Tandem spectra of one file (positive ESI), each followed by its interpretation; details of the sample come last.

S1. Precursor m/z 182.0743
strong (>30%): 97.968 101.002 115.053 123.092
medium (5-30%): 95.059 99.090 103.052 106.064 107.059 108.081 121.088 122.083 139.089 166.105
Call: Small ions: 123.092 C7H11N2+, 108.081 C7H10N+. RT = 1.9 min

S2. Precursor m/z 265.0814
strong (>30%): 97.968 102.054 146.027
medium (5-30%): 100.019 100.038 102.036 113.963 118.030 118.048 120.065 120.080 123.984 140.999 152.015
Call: Small ions: 120.065 C4H10NO3+, 118.048 C4H8NO3+, 102.054 C4H8NO2+. RT = 2.0 min

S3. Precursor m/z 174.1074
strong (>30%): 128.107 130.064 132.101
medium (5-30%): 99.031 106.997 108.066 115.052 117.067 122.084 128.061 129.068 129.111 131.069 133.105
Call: No confident match or formula. RT = 3.8 min

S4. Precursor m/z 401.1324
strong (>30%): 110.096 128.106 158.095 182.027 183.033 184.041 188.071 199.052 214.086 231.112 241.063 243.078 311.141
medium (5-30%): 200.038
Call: Unassigned. RT = 3.9 min

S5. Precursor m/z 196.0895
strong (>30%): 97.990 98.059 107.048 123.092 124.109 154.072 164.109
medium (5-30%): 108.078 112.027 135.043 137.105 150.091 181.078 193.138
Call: Small ions: 123.092 C7H11N2+. RT = 4.0 min

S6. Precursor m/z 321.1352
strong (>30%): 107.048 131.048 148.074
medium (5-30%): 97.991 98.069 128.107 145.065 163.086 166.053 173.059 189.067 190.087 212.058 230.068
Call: Candidate ion formulas, none certain: C15H21N4O2S+, score 0.14. RT = 4.0 min

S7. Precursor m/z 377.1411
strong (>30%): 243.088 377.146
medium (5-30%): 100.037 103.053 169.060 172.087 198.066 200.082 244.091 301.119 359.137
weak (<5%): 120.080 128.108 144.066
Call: [M+H]+ of C17H20N4O6, probably Riboflavin, Cc1cc2nc3c(=O)[nH]c(=O)nc-3n(CC(O)C(O)C(O)CO)c2cc1C. Likely class: Pteridines and derivatives. RT = 4.0 min.
Assigned peaks: 103.053 = C8H7+; 120.080 = C8H10N+; 128.108 = C7H14NO+; 144.066 = C6H10NO3+; 169.060 = C7H9N2O3+; 172.087 = C10H10N3+; 198.066 = C11H8N3O+; 301.119 = C16H17N2O4+ loss of CH4N2O2; 359.137 = C17H19N4O5+ loss of H2O; 377.146 = C17H21N4O6+ (precursor)
Possible structures for C17H20N4O6 [M+H]+ (probability): Riboflavin, Cc1cc2nc3c(=O)[nH]c(=O)nc-3n(CC(O)C(O)C(O)CO)c2cc1C, p=0.89; other, p=0.11

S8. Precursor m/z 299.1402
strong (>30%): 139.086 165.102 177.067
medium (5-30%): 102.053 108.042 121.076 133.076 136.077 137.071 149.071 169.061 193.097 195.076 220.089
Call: Small ions: 102.053 C4H8NO2+. Candidate ion formulas, none certain: C14H23N2O3S+, score 0.33. RT = 4.1 min

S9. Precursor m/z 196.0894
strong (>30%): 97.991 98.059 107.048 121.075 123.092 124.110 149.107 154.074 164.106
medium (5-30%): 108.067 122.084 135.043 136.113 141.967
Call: Small ions: 136.113 C9H14N+, 123.092 C7H11N2+. RT = 4.1 min

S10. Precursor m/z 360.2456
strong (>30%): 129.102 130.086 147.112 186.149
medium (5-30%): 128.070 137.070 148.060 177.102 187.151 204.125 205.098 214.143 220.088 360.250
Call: Candidate ion formulas, none certain: C17H34N3O5+, score 0.23. RT = 4.2 min

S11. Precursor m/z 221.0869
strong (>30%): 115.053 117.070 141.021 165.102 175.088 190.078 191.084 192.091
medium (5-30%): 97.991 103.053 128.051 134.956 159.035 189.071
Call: Unknown. RT = 4.2 min

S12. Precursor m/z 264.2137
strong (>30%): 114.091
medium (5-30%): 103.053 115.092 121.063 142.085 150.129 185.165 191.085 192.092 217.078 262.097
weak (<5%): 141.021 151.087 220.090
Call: Candidate ion formulas, none certain: C13H30NO4+, score 0.10. RT = 4.3 min

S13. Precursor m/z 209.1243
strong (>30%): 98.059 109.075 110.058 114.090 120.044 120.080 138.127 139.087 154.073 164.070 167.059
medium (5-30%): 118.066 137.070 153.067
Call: No confident match or formula. RT = 4.4 min

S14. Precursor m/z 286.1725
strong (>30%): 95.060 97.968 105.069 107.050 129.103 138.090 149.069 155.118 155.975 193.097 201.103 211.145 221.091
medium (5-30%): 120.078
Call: Not annotated. RT = 4.4 min

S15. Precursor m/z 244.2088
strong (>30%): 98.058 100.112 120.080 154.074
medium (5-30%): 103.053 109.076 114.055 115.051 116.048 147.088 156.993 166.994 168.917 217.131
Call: Small ions: 100.112 C6H14N+. RT = 4.7 min

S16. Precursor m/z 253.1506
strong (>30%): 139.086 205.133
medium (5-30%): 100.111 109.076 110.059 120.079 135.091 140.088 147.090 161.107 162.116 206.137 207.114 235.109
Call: Small ions: 100.111 C6H14N+. Candidate ion formulas, none certain: C13H21N2O3+, score 0.09. RT = 4.7 min

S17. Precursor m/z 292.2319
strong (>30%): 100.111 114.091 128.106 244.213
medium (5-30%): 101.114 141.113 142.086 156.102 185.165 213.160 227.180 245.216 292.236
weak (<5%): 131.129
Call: Small ions: 100.111 C6H14N+. RT = 4.8 min

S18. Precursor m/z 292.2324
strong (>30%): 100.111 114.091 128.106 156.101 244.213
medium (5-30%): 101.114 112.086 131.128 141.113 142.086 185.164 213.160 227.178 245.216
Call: Small ions: 131.128 C5H15N4+, 100.111 C6H14N+. Candidate ion formulas, none certain: C12H30N5O3+, score 0.11. RT = 4.9 min

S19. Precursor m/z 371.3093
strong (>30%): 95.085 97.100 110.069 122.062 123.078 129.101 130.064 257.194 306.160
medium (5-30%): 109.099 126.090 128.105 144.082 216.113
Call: Small ions: 97.100 C7H13+. RT = 5.0 min

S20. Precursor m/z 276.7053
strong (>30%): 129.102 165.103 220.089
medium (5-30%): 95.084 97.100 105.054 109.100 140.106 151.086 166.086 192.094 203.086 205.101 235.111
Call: Not annotated. RT = 5.2 min

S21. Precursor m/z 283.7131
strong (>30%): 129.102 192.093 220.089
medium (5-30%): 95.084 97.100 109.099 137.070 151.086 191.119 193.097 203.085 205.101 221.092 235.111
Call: Unknown. RT = 5.4 min

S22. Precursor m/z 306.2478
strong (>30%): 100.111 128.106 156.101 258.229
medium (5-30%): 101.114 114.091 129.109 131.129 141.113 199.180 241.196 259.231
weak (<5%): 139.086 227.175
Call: Small ions: 131.129 C5H15N4+, 100.111 C6H14N+. RT = 5.4 min

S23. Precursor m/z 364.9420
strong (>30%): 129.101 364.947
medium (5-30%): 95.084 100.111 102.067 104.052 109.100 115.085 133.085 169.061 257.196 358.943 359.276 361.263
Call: Small ions: 115.085 C5H11N2O+, 100.111 C6H14N+. RT = 5.4 min

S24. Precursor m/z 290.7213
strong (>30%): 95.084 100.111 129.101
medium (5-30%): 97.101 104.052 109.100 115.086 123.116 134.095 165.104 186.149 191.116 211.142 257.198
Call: Unknown. RT = 5.5 min

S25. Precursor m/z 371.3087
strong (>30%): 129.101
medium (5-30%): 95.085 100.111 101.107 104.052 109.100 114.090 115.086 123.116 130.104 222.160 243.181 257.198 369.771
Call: Small ions: 115.086 C5H11N2O+, 101.107 C5H13N2+, 100.111 C6H14N+. RT = 5.5 min

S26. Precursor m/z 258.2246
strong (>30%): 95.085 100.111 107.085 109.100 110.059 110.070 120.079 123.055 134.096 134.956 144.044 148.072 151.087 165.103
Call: Small ions: 100.111 C6H14N+. RT = 5.5 min

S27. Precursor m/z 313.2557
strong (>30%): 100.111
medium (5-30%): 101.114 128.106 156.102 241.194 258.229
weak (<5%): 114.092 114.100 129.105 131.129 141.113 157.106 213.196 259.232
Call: Small ions: 100.111 C6H14N+. Candidate ion formulas, none certain: C16H33N4O2+, score 0.14. RT = 5.6 min

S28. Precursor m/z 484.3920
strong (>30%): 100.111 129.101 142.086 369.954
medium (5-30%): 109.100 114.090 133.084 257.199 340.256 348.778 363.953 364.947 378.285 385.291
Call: Small ions: 100.111 C6H14N+. RT = 5.6 min

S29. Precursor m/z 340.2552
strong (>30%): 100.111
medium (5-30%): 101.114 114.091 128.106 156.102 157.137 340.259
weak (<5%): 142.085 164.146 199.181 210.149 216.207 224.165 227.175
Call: Small ions: 100.111 C6H14N+. Candidate ion formulas, none certain: C18H34N3O3+, score 0.22. RT = 5.7 min

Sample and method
Organism: Photorhabdus or Xenorhabdus
MS platform: impact
Preparation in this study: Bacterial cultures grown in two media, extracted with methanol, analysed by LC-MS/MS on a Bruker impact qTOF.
Run details: method: Bruker impact qTOF LC-MS/MS; extract: methanol; material: bacterial culture extract
Study: PhotoXeno Thai screen
